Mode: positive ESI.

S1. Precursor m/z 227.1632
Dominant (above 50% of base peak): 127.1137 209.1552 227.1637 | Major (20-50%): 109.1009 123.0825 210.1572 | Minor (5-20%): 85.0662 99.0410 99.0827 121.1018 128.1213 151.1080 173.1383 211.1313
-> Tentative composition C13H23O3+. (p = 0.83). Eluted at 2.9 min.
Annotated peaks: 85.0662: C5H9O+; 109.1009: C8H13+; 121.1018: C9H13+; 209.1552: C13H21O2+; 211.1313: C12H19O3+; 227.1637: precursor

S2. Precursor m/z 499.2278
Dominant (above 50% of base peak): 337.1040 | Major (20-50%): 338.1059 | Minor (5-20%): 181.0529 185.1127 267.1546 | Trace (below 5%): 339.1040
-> Tentative composition C26H36NaO8+. This ion alone may not settle the call. (p = 0.66). Eluted at 2.9 min.
Annotated peaks: 267.1546: C13H24NaO4+; 337.1040: C18H18NaO5+

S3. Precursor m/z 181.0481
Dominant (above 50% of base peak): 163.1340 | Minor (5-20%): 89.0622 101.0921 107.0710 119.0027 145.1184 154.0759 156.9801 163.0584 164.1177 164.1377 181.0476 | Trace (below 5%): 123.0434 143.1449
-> Tentative composition C9H9O4+. A better scan would help confirm this. Some main peaks are unassigned, so the spectrum may be mixed. Eluted at 2.9 min.

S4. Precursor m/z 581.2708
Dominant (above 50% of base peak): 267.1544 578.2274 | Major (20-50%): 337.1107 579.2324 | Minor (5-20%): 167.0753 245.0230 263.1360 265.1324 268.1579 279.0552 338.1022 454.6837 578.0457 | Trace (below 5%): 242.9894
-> Tentative composition C31H42NaO9+. A better scan would help confirm this. Some main peaks are unassigned, so the spectrum may be mixed. Eluted at 3.0 min.

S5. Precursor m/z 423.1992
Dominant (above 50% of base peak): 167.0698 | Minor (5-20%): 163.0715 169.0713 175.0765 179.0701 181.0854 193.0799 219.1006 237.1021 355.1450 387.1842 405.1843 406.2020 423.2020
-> Tentative composition C22H31O8+. (p = 0.58). Eluted at 3.0 min.
Annotated peaks: 167.0698: C9H11O3+; 169.0713: C5H13O6+; 175.0765: C11H11O2+; 179.0701: C10H11O3+; 181.0854: C10H13O3+; 219.1006: C13H15O3+; 387.1842: C22H27O6+; 423.2020: precursor
Possible structures for C22H30O8 [M+H]+ (probability): 38% 5,5'-Dimethoxysecoisolariciresinol, COc1cc(CC(CO)C(CO)Cc2cc(OC)c(O)c(OC)c2)cc(OC)c1O; 62% none of these

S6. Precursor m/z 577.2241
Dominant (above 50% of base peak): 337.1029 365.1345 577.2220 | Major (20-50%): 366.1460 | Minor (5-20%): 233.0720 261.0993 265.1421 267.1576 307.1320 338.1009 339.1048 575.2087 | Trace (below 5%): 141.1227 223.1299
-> C27H38NaO12+; most likely C27H38O12 as [M+Na]+. No structure assigned. This ion alone may not settle the call. (p = 0.81). Eluted at 3.0 min.
Annotated peaks: 223.1299: C11H20NaO3+; 261.0993: C11H17O7+; 337.1029: C18H18NaO5+; 365.1345: C20H22NaO5+; 577.2220: precursor

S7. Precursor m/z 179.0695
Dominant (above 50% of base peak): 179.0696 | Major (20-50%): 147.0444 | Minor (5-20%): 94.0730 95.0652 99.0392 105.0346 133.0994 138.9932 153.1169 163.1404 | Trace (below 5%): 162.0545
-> Tentative composition C10H11O3+. Eluted at 3.0 min.

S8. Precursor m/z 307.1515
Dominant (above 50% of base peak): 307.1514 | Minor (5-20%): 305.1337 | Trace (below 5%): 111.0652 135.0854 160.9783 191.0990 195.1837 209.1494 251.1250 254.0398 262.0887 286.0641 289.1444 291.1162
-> Tentative composition C15H24NaO5+. This ion alone may not settle the call. Eluted at 3.0 min.

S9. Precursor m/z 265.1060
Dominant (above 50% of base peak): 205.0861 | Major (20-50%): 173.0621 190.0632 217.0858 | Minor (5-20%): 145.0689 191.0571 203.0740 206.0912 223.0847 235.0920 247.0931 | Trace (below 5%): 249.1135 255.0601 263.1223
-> Tentative composition C14H17O5+. A better scan would help confirm this. (p = 0.79). Eluted at 3.0 min.
Annotated peaks: 205.0861: C12H13O3+; 217.0858: C13H13O3+

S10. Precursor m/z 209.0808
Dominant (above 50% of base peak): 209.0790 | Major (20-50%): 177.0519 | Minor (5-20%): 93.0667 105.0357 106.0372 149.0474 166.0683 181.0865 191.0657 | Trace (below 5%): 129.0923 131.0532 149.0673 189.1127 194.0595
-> C11H13O4+; most likely C11H12O4 as [M+H]+. No structure assigned. Eluted at 3.0 min.

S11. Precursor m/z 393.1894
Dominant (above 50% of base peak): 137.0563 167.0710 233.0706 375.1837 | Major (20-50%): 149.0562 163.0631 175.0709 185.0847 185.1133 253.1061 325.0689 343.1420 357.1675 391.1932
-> Tentative composition C21H29O7+. A better scan would help confirm this. Some main peaks are unassigned, so the spectrum may be mixed. Eluted at 3.0 min.

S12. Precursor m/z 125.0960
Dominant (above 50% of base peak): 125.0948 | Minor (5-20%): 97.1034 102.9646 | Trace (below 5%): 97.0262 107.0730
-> C8H13O+; most likely C8H12O as [M+H]+. No structure assigned. Eluted at 3.1 min.

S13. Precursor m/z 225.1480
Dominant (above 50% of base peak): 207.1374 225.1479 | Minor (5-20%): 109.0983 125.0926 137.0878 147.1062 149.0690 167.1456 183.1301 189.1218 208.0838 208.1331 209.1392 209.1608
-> Tentative composition C13H21O3+. (p = 0.81). Eluted at 3.1 min.
Annotated peaks: 207.1374: C13H19O2+; 225.1479: precursor

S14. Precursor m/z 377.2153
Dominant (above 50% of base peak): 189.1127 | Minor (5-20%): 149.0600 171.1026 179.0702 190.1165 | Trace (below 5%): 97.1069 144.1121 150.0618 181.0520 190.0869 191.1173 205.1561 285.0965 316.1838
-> [2M+H]+ of C9H16O4; best candidate, uncertain: Azelaic acid, O=C(O)CCCCCCCC(=O)O. This ion alone may not settle the call. (p = 0.61). Eluted at 3.1 min.
Annotated peaks: 149.0600: C9H9O2+; 171.1026: C9H15O3+; 179.0702: C10H11O3+; 189.1127: C9H17O4+

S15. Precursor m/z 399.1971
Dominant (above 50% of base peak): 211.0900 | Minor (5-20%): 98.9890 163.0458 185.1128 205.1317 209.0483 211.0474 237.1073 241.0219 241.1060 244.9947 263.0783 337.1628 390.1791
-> The ion is C18H32NaO8+. This ion alone may not settle the call. Some main peaks are unassigned, so the spectrum may be mixed. Eluted at 3.1 min.

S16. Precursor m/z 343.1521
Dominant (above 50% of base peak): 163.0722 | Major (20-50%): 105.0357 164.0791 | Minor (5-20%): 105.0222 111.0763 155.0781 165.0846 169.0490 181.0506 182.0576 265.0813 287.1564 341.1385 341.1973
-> The ion is C20H23O5+. Some main peaks are unassigned, so the spectrum may be mixed. Eluted at 3.1 min.

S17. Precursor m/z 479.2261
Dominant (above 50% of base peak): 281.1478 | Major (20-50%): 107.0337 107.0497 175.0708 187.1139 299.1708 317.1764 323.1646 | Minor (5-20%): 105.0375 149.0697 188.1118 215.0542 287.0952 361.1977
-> Tentative composition C25H35O9+. A better scan would help confirm this. Some main peaks are unassigned, so the spectrum may be mixed. Eluted at 3.2 min.

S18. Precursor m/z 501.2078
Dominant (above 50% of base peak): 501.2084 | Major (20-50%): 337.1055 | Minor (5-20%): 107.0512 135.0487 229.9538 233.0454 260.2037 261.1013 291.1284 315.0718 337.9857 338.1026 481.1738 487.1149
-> Tentative composition C25H34NaO9+. This ion alone may not settle the call. Eluted at 3.2 min.

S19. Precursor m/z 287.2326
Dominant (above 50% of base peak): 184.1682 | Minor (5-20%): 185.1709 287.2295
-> Likely carboxymethyl-dimethyl-[3-(octanoylamino)propyl]azanium, CCCCCCCC(=O)NCCC[N+](C)(C)CC(=O)[O-] (C15H30N2O3, [M+H]+). (p = 0.81). Eluted at 3.2 min.
Annotated peaks: 184.1682: C11H22NO+
Possible structures for C15H30N2O3 [M+H]+ (probability): 81% carboxymethyl-dimethyl-[3-(octanoylamino)propyl]azanium, CCCCCCCC(=O)NCCC[N+](C)(C)CC(=O)[O-]; 19% none of these

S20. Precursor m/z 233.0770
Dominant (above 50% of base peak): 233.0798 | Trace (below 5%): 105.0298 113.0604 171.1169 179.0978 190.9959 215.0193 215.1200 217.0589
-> Tentative composition C11H14NaO4+. This ion alone may not settle the call. Eluted at 3.2 min.

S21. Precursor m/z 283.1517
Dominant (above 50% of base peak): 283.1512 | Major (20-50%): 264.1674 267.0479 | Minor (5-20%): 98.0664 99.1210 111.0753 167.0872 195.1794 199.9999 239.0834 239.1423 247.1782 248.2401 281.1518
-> Tentative composition C15H23O5+. A better scan would help confirm this. Some main peaks are unassigned, so the spectrum may be mixed. Eluted at 3.2 min.

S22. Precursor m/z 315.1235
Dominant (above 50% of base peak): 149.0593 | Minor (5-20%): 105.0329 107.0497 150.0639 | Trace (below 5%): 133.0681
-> Likely Diethylene glycol dibenzoate, O=C(OCCOCCOC(=O)c1ccccc1)c1ccccc1 (C18H18O5, [M+H]+). (p = 0.86). Eluted at 3.2 min.
Annotated peaks: 105.0329: C7H5O+ benzoyl; 107.0497: C7H7O+; 149.0593: C9H9O2+
Possible structures for C18H18O5 [M+H]+ (probability): 86% Diethylene glycol dibenzoate, O=C(OCCOCCOC(=O)c1ccccc1)c1ccccc1; 14% none of these

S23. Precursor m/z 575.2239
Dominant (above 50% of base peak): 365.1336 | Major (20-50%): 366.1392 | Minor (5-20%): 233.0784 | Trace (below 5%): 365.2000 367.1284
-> C31H36NaO9+; most likely C31H36O9 as [M+Na]+. No structure assigned. A better scan would help confirm this. (p = 0.74). Eluted at 3.2 min.
Annotated peaks: 365.1336: C20H22NaO5+

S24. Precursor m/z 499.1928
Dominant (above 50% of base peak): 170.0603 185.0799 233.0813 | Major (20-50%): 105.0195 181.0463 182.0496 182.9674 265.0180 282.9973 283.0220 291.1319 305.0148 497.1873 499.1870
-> Tentative composition C25H32NaO9+. This ion alone may not settle the call. Eluted at 3.2 min.

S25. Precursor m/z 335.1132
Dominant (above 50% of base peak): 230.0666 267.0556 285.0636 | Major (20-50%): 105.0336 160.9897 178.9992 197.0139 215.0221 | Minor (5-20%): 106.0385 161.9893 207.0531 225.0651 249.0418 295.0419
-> Likely metal adduct ion. (p = 0.66). Eluted at 3.3 min.

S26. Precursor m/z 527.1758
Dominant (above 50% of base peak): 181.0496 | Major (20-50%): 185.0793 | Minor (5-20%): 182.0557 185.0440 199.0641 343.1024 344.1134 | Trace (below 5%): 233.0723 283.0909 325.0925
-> [M+H]+ of C24H30O13; a weak lead is COc1cc(C(=O)OCC2OC(Oc3cc(OC)c(OC)c(OC)c3)C(O)C(O)C2O)cc(OC)c1O or something close to it. Likely class: Tannins. (p = 0.52). Eluted at 3.3 min.
Annotated peaks: 181.0496: C9H9O4+; 185.0440: C8H9O5+; 185.0793: C9H13O4+; 325.0925: C15H17O8+; 343.1024: C15H19O9+
Possible structures for C24H30O13 [M+H]+ (probability): 12% COc1cc(C(=O)OCC2OC(Oc3cc(OC)c(OC)c(OC)c3)C(O)C(O)C2O)cc(OC)c1O; 4% COc1cc(OC)c(OC2OC(COC(=O)c3cc(OC)c(O)c(OC)c3)C(O)C(O)C2O)c(OC)c1 (in silico); 84% none of these

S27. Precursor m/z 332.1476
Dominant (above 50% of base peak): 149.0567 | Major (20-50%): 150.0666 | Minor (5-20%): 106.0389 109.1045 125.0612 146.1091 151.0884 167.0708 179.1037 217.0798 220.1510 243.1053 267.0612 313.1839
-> The ion is C18H22NO5+. A better scan would help confirm this. Some main peaks are unassigned, so the spectrum may be mixed. Eluted at 3.4 min.

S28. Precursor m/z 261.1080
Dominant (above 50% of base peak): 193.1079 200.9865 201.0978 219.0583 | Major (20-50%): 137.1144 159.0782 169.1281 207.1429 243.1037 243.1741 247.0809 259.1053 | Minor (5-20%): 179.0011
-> Tentative composition C13H18NaO4+. This ion alone may not settle the call. Eluted at 3.4 min.

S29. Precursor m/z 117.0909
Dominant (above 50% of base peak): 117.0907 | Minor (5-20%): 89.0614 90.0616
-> C6H13O2+; most likely C6H12O2 as [M+H]+. No structure assigned. (p = 0.89). Eluted at 3.4 min.
Annotated peaks: 89.0614: C4H9O2+; 117.0907: precursor
Possible structures for C6H12O2 [M+H]+ (probability): 19% Ethyl isobutyrate, CCOC(=O)C(C)C; 13% ethyl butanoate, CCCC(=O)OCC; 12% Butyl acetate, CCCCOC(C)=O; 6% 2-Methylvaleric Acid, CCCC(C)C(=O)O; 6% Methyl (R)-2-methylbutanoate, CCC(C)C(=O)OC; 44% none of these

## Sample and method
Species: Homo sapiens
MS platform: maXis
Preparation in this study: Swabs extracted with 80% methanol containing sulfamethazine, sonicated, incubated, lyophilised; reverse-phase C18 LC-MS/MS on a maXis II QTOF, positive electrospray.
Sample metadata: extract: 80% methanol; treatment: decomposition of donor body outdoors; material: skin swab; method: reverse phase C18, positive ESI, maXis II; clinical group: deceased
Project: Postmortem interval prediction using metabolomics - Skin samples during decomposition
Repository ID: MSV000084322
